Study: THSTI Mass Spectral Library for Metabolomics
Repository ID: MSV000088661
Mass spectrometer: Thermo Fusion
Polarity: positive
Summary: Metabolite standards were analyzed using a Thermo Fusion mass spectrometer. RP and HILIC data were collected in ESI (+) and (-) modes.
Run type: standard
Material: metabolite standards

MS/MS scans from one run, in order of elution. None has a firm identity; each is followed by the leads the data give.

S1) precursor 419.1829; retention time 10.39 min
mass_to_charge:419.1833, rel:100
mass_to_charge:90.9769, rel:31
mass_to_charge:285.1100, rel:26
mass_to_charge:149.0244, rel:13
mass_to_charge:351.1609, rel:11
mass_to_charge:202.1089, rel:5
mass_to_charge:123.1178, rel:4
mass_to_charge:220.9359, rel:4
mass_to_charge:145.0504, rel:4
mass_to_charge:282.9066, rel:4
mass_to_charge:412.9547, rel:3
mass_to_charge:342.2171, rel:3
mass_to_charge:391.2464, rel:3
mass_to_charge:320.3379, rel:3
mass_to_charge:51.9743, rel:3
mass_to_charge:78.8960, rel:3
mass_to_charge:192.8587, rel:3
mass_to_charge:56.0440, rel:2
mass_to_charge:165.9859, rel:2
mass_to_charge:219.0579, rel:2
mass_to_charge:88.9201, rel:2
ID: Ion formula probably C24H28NaO5+. Another ion of the same compound would help confirm this. Estimated probability 0.68.
Annotated peaks: m/z 123.1178 C9H15+ | m/z 145.0504 C6H9O4+ | m/z 149.0244 C8H5O3+ | m/z 285.1100 C15H18NaO4+ (C9H10O lost) | m/z 351.1609 C22H23O4+ (C2H5NaO lost) | m/z 419.1833 precursor

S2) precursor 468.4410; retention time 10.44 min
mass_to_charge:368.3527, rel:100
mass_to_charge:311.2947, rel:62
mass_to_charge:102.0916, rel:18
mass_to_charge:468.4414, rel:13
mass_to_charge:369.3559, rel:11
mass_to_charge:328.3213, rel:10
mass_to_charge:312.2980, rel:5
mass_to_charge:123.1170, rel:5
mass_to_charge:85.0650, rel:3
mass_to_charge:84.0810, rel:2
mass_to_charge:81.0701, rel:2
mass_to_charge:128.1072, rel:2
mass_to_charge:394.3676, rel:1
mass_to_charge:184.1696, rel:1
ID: Tentatively CCCCCCCCCCCCCCCCCC(=O)OCCN1C(C)(C)CC(O)CC1(C)C or a related isomer (C29H57NO3, [M+H]+). Class: Fatty Acyls. Estimated probability 0.62.
Annotated peaks: m/z 102.0916 C5H12NO+ | m/z 123.1170 C9H15+ | m/z 311.2947 C20H39O2+ (C9H19NO lost) | m/z 328.3213 C20H42NO2+ (C9H16O lost) | m/z 368.3527 C23H46NO2+ (C6H12O lost) | m/z 468.4414 precursor
Chance of each structure for C29H57NO3 [M+H]+: 0.62 CCCCCCCCCCCCCCCCCC(=O)OCCN1C(C)(C)CC(O)CC1(C)C | 0.38 other

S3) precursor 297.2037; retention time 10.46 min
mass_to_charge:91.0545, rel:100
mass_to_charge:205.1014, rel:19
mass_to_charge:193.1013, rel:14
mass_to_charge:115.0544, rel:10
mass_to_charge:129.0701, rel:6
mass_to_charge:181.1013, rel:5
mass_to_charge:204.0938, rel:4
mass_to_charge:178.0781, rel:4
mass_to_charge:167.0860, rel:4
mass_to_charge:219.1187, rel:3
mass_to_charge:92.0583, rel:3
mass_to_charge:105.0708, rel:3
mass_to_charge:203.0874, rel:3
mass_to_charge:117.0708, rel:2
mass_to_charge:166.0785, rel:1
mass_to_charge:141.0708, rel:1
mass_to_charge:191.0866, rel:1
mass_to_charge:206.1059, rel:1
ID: By mass alone: 91.0545 C7H7+. Formula: undetermined. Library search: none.
